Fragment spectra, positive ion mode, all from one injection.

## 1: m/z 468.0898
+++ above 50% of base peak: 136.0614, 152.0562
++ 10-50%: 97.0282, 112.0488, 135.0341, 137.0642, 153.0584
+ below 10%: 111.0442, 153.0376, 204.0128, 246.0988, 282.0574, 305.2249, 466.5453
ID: Small ions: 111.0442 C6H7O2+, 97.0282 C5H5O2+. No formula scored well. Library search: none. RT = 75 s

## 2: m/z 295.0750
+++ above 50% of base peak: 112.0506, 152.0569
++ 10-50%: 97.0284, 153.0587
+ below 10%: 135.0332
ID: Small ions: 112.0506 C4H6N3O+, 97.0284 C5H5O2+. No formula scored well. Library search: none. RT = 68 s

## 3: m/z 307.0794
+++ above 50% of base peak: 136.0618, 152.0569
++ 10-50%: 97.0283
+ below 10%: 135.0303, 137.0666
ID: Small ions: 136.0618 C5H6N5+, 135.0303 C5H3N4O+, 97.0283 C5H5O2+. Commonly read as 136.0618 (protonated adenine), though other structures fit. No formula scored well. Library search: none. RT = 70 s

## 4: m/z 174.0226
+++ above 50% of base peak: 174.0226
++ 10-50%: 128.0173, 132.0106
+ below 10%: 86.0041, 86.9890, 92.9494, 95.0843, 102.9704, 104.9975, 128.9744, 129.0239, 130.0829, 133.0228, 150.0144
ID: The ion is C6H8NO3S+. A better scan would help confirm this. Estimated probability 0.91. RT = 86 s.
Chance of each structure for C6H7NO3S [M+H]+: 7-oxo-4-thia-1-azabicyclo[3.2.0]heptane-2-carboxylic acid, O=C(O)C1CSC2CC(=O)N21, p=0.14; CC(=O)C1=NC(C(=O)O)CS1 (in silico), p=0.13; 7-oxo-4-thia-1-azabicyclo[3.2.0]heptane-3-carboxylic acid, O=C(O)C1CN2C(=O)CC2S1, p=0.03; other, p=0.70
Peak assignments: 128.0173 = C5H6NOS+ (CH2O2 lost); 132.0106 = C4H6NO2S+ (C2H2O lost); 174.0226 = C6H8NO3S+ precursor

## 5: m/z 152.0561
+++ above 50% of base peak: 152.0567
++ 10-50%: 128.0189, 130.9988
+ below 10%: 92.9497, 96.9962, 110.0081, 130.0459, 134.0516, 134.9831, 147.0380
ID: Ion formula probably C5H6N5O+. A better scan would help confirm this. RT = 44 s

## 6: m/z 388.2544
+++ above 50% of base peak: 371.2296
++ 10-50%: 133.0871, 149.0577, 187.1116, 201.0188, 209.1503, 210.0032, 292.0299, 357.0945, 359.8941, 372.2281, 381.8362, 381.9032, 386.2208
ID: Ion formula probably C16H38NO9+. RT = 117 s

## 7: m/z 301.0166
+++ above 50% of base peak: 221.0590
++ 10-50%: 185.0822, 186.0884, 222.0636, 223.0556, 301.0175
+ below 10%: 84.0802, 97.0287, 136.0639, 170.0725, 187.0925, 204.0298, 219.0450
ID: Mass differences fit SO3 to 221.0590. Small ions: 97.0287 C5H5O2+. No formula scored well. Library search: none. RT = 75 s

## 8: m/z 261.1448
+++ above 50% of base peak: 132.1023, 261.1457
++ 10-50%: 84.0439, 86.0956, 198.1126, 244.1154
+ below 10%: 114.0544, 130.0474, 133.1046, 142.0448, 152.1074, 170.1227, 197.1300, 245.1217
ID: C11H21N2O5+; most likely C11H20N2O5 as [M+H]+. No structure assigned. A better scan would help confirm this. Estimated probability 0.70. RT = 85 s.
Chance of each structure for C11H20N2O5 [M+H]+: gamma-Glu-Ile, CCC(C)C(NC(=O)CCC(N)C(=O)O)C(=O)O, p=0.10; gamma-Glutamylleucine, CC(C)CC(NC(=O)CCC(N)C(=O)O)C(=O)O, p=0.06; Glu-Leu, CC(C)CC(NC(=O)C(N)CCC(=O)O)C(=O)O, p=0.03; other, p=0.81
Peak assignments: 84.0439 = C4H6NO+; 86.0956 = C5H12N+; 114.0544 = C5H8NO2+; 132.1023 = C6H14NO2+; 152.1074 = C9H14NO+; 198.1126 = C10H16NO3+ (CH5NO2 lost); 261.1457 = C11H21N2O5+ precursor

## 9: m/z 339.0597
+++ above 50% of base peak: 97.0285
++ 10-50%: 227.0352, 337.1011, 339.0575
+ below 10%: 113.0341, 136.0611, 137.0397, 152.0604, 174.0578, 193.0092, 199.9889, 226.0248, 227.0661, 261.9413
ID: Small ions: 113.0341 C4H5N2O2+, 97.0285 C5H5O2+. No formula scored well. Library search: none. RT = 44 s

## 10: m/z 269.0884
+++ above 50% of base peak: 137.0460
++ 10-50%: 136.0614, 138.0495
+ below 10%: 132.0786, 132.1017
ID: [M+H]+ of C10H12N4O5, probably Inosine, O=c1nc[nH]c2c1ncn2C1OC(CO)C(O)C1O. Estimated probability 0.89. RT = 21 s.
Chance of each structure for C10H12N4O5 [M+H]+: Inosine, O=c1nc[nH]c2c1ncn2C1OC(CO)C(O)C1O, p=0.89; other, p=0.11
Peak assignments: 136.0614 = C4H10NO4+; 137.0460 = C5H5N4O+ (piece *n1cnc2c(=O)nc[nH]c21)

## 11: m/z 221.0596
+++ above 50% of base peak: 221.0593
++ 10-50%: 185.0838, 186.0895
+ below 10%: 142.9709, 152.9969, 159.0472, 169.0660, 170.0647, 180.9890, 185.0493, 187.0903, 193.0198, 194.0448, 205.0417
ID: The ion is C10H10ClN4+. A better scan would help confirm this. RT = 81 s

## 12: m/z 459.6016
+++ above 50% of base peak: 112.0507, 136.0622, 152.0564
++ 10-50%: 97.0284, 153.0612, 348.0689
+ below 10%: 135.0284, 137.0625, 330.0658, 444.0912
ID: Small ions: 136.0622 C5H6N5+, 112.0507 C4H6N3O+, 97.0284 C5H5O2+. Commonly read as 136.0622 (protonated adenine), though other structures fit. No formula scored well. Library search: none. RT = 71 s

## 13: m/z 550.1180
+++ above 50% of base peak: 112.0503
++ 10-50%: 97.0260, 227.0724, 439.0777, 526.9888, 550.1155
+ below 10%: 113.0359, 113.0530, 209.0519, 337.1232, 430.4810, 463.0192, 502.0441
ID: C18H25N5O13P+; most likely C18H24N5O13P as [M+H]+. No structure assigned. Class: Pyrimidine nucleotides. Estimated probability 0.74. RT = 63 s.
Chance of each structure for C18H24N5O13P [M+H]+: Nc1ccn(C2OC(CO)C(OP(=O)(O)OCC3OC(n4ccc(=O)[nH]c4=O)C(O)C3O)C2O)c(=O)n1, p=0.21; Nc1ccn(C2OC(CO)C(OP(=O)(O)C(O)C3OC(n4ccc(=O)[nH]c4=O)C(O)C3O)C2O)c(=O)n1, p=0.13; Nc1ccn(C2OC(CO)C(C(OP(=O)(O)O)C3OC(n4ccc(=O)[nH]c4=O)C(O)C3O)C2O)c(=O)n1, p=0.12; Nc1ccn(C2OC(CC3(CO)OC(n4ccc(=O)[nH]c4=O)C(O)C3OP(=O)(O)O)C(O)C2O)c(=O)n1, p=0.08; Nc1ccn(C2OC(COP(=O)(O)OC3C(O)C(CO)OC3n3ccc(=O)[nH]c3=O)C(O)C2O)c(=O)n1, p=0.08; other, p=0.38
Peak assignments: 112.0503 = C4H6N3O+; 113.0359 = C2H10O3P+; 439.0777 = C17H18N3O9P+•; 550.1155 = C18H25N5O13P+ precursor

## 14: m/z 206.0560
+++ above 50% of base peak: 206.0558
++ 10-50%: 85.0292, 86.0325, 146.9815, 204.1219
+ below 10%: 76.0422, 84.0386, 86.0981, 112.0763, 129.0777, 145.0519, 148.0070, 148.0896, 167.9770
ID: Ion formula probably C5H14NNaO4P+. A better scan would help confirm this. RT = 17 s

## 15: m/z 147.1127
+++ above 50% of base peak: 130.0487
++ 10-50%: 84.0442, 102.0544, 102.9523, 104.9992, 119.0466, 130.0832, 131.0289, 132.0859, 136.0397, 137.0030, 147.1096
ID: Ion formula probably C6H15N2O2+. Some main peaks are unassigned, so the spectrum may be mixed. RT = 24 s

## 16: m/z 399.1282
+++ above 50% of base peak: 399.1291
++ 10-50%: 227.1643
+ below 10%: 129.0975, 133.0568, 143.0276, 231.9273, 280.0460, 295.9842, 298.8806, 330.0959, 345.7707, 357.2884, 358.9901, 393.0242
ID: The ion is C17H20N4NaO6+. Another ion of the same compound would help confirm this. RT = 116 s

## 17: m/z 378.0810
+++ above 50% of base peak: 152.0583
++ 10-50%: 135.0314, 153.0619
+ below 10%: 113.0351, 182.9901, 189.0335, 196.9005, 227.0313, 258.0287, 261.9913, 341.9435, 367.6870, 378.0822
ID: No formula scored well. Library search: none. RT = 61 s

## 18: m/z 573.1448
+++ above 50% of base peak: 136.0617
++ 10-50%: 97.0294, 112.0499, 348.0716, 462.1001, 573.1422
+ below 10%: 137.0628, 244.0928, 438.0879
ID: [M+H]+ of C19H25N8O11P; a weak lead is Nc1ccn(C2OC(CO)C(O)C2OP(=O)(O)OCC2OC(n3cnc4c(N)ncnc43)C(O)C2O)c(=O)n1 or something close to it. Class: Pyrimidine nucleotides. Estimated probability 0.52. RT = 70 s.
Chance of each structure for C19H25N8O11P [M+H]+: Nc1ccn(C2OC(COP(=O)(O)OC3C(CO)OC(n4cnc5c(N)ncnc54)C3O)C(O)C2O)c(=O)n1, p=0.30; Nc1ccn(C2OC(CO)C(O)C2OP(=O)(O)OCC2OC(n3cnc4c(N)ncnc43)C(O)C2O)c(=O)n1, p=0.14; CpA, Nc1ccn(C2OC(CO)C(OP(=O)(O)OCC3OC(n4cnc5c(N)ncnc54)C(O)C3O)C2O)c(=O)n1, p=0.12; Nc1ccn(C2OC(COP(=O)(O)OC3C(O)C(CO)OC3n3cnc4c(N)ncnc43)C(O)C2O)c(=O)n1, p=0.07; other, p=0.37
Peak assignments: 97.0294 = C5H5O2+; 112.0499 = C4H6N3O+; 136.0617 = C5H6N5+; 573.1422 = C19H26N8O11P+ precursor

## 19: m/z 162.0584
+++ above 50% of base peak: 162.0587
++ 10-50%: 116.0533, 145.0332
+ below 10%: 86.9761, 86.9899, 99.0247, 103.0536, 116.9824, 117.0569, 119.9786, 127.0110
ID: C6H12NO2S+; most likely C6H11NO2S as [M+H]+. No structure assigned. RT = 45 s

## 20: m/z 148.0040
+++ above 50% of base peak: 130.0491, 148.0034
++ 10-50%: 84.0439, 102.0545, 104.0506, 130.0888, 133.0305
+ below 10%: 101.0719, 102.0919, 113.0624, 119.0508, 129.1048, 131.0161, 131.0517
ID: Ion formula probably C2H7NNaO3S+. RT = 17 s

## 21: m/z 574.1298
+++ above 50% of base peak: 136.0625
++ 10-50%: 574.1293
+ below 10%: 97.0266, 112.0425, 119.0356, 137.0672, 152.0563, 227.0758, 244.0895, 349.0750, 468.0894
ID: C19H25N7O12P+; most likely C19H24N7O12P as [M+H]+. No structure assigned. Estimated probability 0.78. RT = 72 s.
Chance of each structure for C19H24N7O12P [M+H]+: Nc1ncnc2c1ncn2C1OC(CO)C(OP(=O)(O)OCC2OC(n3ccc(=O)[nH]c3=O)C(O)C2O)C1O, p=0.21; Uridylyladenosine, Nc1ncnc2c1ncn2C1OC(COP(=O)(O)OC2C(CO)OC(n3ccc(=O)[nH]c3=O)C2O)C(O)C1O, p=0.15; Nc1ncnc2c1ncn2C1OC(CC(OP(=O)(O)O)C2OC(n3ccc(=O)[nH]c3=O)C(O)C2O)C(O)C1O, p=0.07; Nc1ncnc2c1ncn2C1OC(CO)C(O)C1OP(=O)(O)OCC1OC(n2ccc(=O)[nH]c2=O)C(O)C1O, p=0.05; Nc1ncnc2c1ncn2C1OC(CC2(n3ccc(=O)[nH]c3=O)OC(COP(=O)(O)O)C(O)C2O)C(O)C1O, p=0.05; other, p=0.47
Peak assignments: 119.0356 = C5H3N4+; 136.0625 = C5H6N5+; 227.0758 = C7H15O8+; 574.1293 = C19H25N7O12P+ precursor

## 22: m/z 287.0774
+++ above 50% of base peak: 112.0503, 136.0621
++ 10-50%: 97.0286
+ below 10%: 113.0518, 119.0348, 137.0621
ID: Small ions: 136.0621 C5H6N5+, 112.0503 C4H6N3O+, 97.0286 C5H5O2+. Commonly read as 136.0621 (protonated adenine), though other structures fit. No formula scored well. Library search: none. RT = 69 s

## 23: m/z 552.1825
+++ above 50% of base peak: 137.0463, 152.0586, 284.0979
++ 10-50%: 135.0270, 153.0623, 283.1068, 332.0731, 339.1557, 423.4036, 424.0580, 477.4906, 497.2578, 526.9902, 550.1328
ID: Small ions: 137.0463 C5H5N4O+. No formula scored well. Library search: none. RT = 52 s

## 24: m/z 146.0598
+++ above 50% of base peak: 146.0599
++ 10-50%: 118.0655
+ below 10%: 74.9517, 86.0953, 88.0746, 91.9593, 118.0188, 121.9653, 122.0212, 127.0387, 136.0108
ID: The ion is C9H8NO+. Class: Indoles and derivatives. A better scan would help confirm this. Estimated probability 0.93. RT = 80 s.
Peak assignments: 118.0655 = C8H8N+ (CO lost); 146.0599 = C9H8NO+ precursor

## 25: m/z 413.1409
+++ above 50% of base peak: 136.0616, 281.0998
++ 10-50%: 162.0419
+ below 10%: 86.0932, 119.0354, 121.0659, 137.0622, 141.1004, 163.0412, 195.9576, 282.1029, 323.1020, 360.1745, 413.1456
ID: Tentatively N6-Threonylcarbamoyladenosine, CC(O)C(NC(=O)Nc1ncnc2c1ncn2C1OC(CO)C(O)C1O)C(=O)O (C15H20N6O8, [M+H]+). Estimated probability 0.63. RT = 89 s.
Chance of each structure for C15H20N6O8 [M+H]+: N6-Threonylcarbamoyladenosine, CC(O)C(NC(=O)Nc1ncnc2c1ncn2C1OC(CO)C(O)C1O)C(=O)O, p=0.63; other, p=0.37
Peak assignments: 119.0354 = C5H3N4+; 121.0659 = C8H9O+; 162.0419 = C6H4N5O+; 281.0998 = C10H13N6O4+; 413.1456 = C15H21N6O8+ precursor

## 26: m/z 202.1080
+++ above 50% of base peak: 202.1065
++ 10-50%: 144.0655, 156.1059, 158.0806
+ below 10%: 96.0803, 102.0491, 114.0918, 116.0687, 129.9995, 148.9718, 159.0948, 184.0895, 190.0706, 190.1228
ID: Ion formula probably C9H16NO4+. Estimated probability 0.82. RT = 108 s.
Peak assignments: 96.0803 = C6H10N+; 114.0918 = C6H12NO+ (C3H4O3 lost); 144.0655 = C6H10NO3+ (C3H6O lost); 158.0806 = C7H12NO3+ (C2H4O lost); 202.1065 = C9H16NO4+ precursor

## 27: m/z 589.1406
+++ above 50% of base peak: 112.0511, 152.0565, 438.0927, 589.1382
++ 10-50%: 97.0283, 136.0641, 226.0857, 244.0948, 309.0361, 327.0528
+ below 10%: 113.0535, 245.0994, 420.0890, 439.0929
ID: [M+H]+ of C19H25N8O12P; a weak lead is Nc1ccn(C2OC(COP(=O)(O)OC3C(CO)OC(n4cnc5c(=O)[nH]c(N)nc54)C3O)C(O)C2O)c(=O)n1 or something close to it. Estimated probability 0.52. RT = 69 s.
Chance of each structure for C19H25N8O12P [M+H]+: Nc1ccn(C2OC(COP(=O)(O)OC3C(CO)OC(n4cnc5c(=O)[nH]c(N)nc54)C3O)C(O)C2O)c(=O)n1, p=0.15; Nc1ccn(C2OC(CO)C(OP(=O)(O)OCC3OC(n4cnc5c(=O)[nH]c(N)nc54)C(O)C3O)C2O)c(=O)n1, p=0.06; N=c1ccn(C2OC(CO)C(O)C2OP(=O)(O)OCC2OC(n3cnc4c(O)nc(=N)[nH]c43)C(O)C2O)c(O)n1, p=0.03; other, p=0.76
Peak assignments: 97.0283 = C5H5O2+; 112.0511 = C4H6N3O+; 152.0565 = C5H6N5O+; 589.1382 = C19H26N8O12P+ precursor

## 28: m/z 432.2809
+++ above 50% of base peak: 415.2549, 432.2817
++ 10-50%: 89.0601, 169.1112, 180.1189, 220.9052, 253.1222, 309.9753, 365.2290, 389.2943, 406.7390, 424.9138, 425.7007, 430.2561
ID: The ion is C18H42NO10+. A better scan would help confirm this. RT = 126 s

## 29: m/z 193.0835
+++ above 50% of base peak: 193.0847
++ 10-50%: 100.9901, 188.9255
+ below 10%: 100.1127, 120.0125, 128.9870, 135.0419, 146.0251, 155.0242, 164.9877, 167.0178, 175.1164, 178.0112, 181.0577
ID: Ion formula probably C9H14NaO3+. Another ion of the same compound would help confirm this. RT = 98 s

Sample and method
Sample origin: Mus musculus
Acquired on: maXis
Sample: material: fetal intestine; treatment: saline, Streptococcus
Title: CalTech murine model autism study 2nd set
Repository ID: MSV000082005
